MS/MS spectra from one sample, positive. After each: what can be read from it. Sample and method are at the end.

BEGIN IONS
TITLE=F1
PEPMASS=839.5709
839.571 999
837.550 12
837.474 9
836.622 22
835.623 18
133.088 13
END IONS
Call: Best ion formula, uncertain: C41H84NaO15+. Another ion of the same compound would help confirm this. Elutes at 383 s.

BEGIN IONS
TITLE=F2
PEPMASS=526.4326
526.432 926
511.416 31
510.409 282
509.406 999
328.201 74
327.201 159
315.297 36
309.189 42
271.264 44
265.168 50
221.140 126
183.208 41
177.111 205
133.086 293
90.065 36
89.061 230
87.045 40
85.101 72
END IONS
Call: Likely formula C27H56O8 ([M+NH4]+, ion C27H60NO8+). Likely class: Organooxygen compounds. Elutes at 388 s.
Fragment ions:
85.101 = C6H13+
271.264 = C17H35O2+
327.201 = C14H31O8+
509.406 = C27H57O8+ loss of NH3
526.432 = C27H60NO8+ precursor
Ranked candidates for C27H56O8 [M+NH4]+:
CCCCCCCCCCCCCOCCOCCOCCOCCOCCOCCOCCO 0.23
CC(C)CCCCCCCCCCOCCOCCOCCOCCOCCOCCOCCO 0.16
other 0.61

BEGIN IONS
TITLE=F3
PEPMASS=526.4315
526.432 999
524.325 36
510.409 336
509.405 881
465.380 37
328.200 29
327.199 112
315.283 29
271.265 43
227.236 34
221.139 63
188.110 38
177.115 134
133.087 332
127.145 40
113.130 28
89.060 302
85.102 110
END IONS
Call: Likely formula C27H56O8 ([M+NH4]+, ion C27H60NO8+). Likely class: Organooxygen compounds. Elutes at 389 s.
Fragment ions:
85.102 = C6H13+
327.199 = C14H31O8+
465.380 = C25H53O7+ loss of C2H7NO
509.405 = C27H57O8+ loss of NH3
526.432 = C27H60NO8+ precursor
Ranked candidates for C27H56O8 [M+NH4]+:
CCCCCCCCCCCCCOCCOCCOCCOCCOCCOCCOCCO 0.23
CC(C)CCCCCCCCCCOCCOCCOCCOCCOCCOCCOCCO 0.16
other 0.61

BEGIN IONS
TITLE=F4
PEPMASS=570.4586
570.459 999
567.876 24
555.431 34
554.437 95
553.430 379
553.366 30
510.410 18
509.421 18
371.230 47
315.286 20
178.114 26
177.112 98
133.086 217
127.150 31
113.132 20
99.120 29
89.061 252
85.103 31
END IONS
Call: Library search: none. No confident formula. Losses from the precursor: NH3 to 553.430. Low-mass fragments fit 113.132 C8H17+. Elutes at 390 s.

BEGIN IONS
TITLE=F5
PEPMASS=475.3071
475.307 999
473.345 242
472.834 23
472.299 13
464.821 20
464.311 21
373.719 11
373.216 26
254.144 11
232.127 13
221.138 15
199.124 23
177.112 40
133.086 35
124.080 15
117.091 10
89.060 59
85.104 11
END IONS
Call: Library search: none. No confident formula. Low-mass fragments fit 133.086 C6H13O3+, 89.060 C4H9O2+. Elutes at 390 s.

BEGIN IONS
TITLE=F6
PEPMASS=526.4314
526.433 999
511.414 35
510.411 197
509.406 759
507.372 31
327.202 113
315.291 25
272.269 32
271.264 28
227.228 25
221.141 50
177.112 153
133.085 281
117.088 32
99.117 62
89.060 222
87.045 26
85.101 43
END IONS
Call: Likely formula C27H56O8 ([M+NH4]+, ion C27H60NO8+). Likely class: Organooxygen compounds. Elutes at 390 s.
Fragment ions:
85.101 = C6H13+
99.117 = C7H15+
327.202 = C14H31O8+
509.406 = C27H57O8+ loss of NH3
526.433 = C27H60NO8+ precursor
Ranked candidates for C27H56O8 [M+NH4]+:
CCCCCCCCCCCCCOCCOCCOCCOCCOCCOCCOCCO 0.23
CC(C)CCCCCCCCCCOCCOCCOCCOCCOCCOCCOCCO 0.16
other 0.61

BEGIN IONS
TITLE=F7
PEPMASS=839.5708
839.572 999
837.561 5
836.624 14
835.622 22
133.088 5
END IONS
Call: Best ion formula, uncertain: C41H84NaO15+. Another ion of the same compound would help confirm this. Elutes at 391 s.

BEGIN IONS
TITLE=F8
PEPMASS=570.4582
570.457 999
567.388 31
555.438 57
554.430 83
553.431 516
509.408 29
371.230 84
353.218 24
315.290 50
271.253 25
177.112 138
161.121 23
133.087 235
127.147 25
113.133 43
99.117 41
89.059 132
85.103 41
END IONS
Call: Best ion formula, uncertain: C29H64NO9+. This spectrum alone may not be enough to confirm it. Elutes at 391 s.
Fragment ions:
89.059 = C4H9O2+
99.117 = C7H15+
113.133 = C8H17+
127.147 = C9H19+
177.112 = C8H17O4+
553.431 = C29H61O9+ loss of NH3
570.457 = C29H64NO9+ precursor
Ranked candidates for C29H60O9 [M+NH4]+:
CCCCCCCCCCCCCOCCOCCOCCOCCOCCOCCOCCOCCO 0.19
CC(C)CCCCCCCCCCOCCOCCOCCOCCOCCOCCOCCOCCO 0.05
other 0.76

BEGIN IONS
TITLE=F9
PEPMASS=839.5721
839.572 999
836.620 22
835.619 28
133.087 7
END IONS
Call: Best ion formula, uncertain: C41H84NaO15+. Another ion of the same compound would help confirm this. Elutes at 392 s.

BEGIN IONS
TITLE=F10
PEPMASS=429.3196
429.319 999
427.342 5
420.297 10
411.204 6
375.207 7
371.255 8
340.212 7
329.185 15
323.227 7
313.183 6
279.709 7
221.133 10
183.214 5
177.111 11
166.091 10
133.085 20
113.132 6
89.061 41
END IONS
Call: Best ion formula, uncertain: C22H46NaO6+. A better scan would help confirm this. Elutes at 392 s.

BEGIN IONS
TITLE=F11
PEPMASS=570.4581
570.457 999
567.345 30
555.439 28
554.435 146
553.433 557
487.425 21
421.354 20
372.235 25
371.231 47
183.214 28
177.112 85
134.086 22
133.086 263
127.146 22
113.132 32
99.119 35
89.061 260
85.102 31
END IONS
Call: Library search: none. No confident formula. Losses from the precursor: NH3 to 553.433. Low-mass fragments fit 133.086 C6H13O3+, 113.132 C8H17+. Elutes at 392 s.

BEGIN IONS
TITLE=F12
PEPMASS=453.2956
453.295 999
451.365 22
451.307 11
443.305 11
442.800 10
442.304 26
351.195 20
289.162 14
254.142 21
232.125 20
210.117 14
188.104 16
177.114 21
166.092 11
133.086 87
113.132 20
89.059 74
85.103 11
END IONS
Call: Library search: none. No confident formula. Low-mass fragments fit 133.086 C6H13O3+, 113.132 C8H17+, 89.059 C4H9O2+. Elutes at 392 s.

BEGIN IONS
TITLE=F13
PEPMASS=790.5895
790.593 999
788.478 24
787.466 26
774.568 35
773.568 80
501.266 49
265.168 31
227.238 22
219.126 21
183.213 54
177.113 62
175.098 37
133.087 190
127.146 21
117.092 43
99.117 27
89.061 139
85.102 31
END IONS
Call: Best ion formula, uncertain: C39H84NO14+. A better scan would help confirm this. Elutes at 393 s.

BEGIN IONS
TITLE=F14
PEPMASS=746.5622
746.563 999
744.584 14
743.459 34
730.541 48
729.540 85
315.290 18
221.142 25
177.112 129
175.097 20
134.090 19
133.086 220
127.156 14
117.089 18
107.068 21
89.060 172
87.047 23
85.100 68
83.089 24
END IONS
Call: Tentatively CCCCCCCCCCCCCOCCOCCOCCOCCOCCOCCOCCOCCOCCOCCOCCOCCO or a related isomer (C37H76O13, [M+NH4]+). Likely class: Organooxygen compounds. A better scan would help confirm this. Elutes at 394 s.
Fragment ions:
85.100 = C6H13+
89.060 = C4H9O2+
133.086 = C6H13O3+
175.097 = C8H15O4+
177.112 = C8H17O4+
315.290 = C19H39O3+
746.563 = C37H80NO13+ precursor
Ranked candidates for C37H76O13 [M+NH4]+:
CCCCCCCCCCCCCOCCOCCOCCOCCOCCOCCOCCOCCOCCOCCOCCOCCO 0.36
other 0.64

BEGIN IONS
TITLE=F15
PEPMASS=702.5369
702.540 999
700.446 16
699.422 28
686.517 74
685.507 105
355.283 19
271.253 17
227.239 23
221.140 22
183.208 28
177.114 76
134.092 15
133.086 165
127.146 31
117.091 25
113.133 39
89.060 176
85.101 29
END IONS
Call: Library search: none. No confident formula. Losses from the precursor: NH3 to 685.507. Low-mass fragments fit 117.091 C6H13O2+, 113.133 C8H17+, 89.060 C4H9O2+, 85.101 C6H13+. Elutes at 395 s.

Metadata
MS platform: maXis
Sample metadata: run type: blank
Data set: Danone fermentation study
